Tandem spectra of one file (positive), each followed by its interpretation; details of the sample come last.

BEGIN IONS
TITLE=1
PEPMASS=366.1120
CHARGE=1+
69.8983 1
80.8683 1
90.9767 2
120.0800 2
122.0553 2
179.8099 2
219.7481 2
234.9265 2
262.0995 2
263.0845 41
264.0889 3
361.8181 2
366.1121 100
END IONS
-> Tentative formulas, best first: C16H20N3O5S+ (57% of fragment height). If right, neutral C16H19N3O5S, [M+H]+. Assuming C16H20N3O5S+: main product ions: 263.0845 C13H15N2O2S+, 120.0800 C8H10N+. Observed at 1.6 min.

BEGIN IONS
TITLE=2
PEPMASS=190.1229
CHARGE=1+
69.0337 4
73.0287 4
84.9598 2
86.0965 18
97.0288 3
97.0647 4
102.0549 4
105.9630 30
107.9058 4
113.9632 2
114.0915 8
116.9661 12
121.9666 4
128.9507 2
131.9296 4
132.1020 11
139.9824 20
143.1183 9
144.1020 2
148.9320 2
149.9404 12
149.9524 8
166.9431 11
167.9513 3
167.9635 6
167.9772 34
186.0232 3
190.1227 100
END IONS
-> Tentative composition C12H16NO+. Another ion of the same compound would help confirm this. Much of the strong signal is not assigned to this ion. Observed at 0.6 min.

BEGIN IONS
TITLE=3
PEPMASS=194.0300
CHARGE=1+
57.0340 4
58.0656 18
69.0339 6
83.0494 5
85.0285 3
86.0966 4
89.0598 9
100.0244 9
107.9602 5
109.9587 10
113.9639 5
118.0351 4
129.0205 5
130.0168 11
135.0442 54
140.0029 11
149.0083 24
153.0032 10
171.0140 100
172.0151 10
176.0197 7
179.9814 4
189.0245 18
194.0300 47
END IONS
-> Losses from the precursor: CH3NO to 149.0083. Observed at 0.4 min.

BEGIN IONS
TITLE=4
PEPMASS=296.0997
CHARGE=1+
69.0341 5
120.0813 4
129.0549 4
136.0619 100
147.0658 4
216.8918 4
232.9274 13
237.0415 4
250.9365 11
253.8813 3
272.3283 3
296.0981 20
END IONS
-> Tentative composition C14H15N3NaO3+. Another ion of the same compound would help confirm this. Observed at 0.6 min.

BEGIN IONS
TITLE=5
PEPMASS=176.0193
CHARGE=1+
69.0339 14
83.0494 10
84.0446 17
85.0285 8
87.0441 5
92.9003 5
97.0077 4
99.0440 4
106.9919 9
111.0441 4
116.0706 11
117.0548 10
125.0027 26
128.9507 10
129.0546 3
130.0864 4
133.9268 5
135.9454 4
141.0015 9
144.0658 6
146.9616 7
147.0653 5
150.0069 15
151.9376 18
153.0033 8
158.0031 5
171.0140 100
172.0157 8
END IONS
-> Unassigned. Observed at 0.4 min.

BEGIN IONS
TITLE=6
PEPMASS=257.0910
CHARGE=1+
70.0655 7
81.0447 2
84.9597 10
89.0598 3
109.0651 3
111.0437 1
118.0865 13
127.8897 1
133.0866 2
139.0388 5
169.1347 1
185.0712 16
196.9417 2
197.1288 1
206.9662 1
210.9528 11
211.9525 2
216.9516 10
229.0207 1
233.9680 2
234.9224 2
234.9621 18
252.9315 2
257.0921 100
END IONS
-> By mass alone: 133.0866 C6H13O3+, 118.0865 C5H12NO2+, 109.0651 C7H9O+, 89.0598 C4H9O2+, 81.0447 C4H5N2+, 70.0655 C4H8N+. Observed at 0.5 min.

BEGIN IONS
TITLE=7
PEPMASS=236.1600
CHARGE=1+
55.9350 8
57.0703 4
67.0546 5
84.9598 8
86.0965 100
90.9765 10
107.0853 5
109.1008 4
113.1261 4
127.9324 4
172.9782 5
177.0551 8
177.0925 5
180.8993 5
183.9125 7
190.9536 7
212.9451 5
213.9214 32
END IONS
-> By mass alone: 86.0965 C5H12N+. Observed at 1.7 min.

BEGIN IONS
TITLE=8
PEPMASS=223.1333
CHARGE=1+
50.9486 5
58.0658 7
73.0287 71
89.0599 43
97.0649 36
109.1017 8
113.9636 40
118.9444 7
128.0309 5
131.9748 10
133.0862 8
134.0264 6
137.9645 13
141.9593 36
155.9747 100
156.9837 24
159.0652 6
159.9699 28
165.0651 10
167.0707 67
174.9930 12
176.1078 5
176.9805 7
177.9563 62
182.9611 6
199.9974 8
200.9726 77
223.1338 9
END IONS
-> Tentative composition C13H19O3+. Much of the strong signal is not assigned to this ion. Observed at 1.3 min.

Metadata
Source given for the study: environmental samples
MS platform: Q Exactive
Preparation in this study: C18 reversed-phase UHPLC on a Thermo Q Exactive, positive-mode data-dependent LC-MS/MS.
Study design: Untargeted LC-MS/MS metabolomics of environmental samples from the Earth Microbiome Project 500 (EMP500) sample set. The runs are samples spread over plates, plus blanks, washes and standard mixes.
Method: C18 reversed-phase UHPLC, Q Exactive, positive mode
Project: EMP 500 Metabolomics
Keywords: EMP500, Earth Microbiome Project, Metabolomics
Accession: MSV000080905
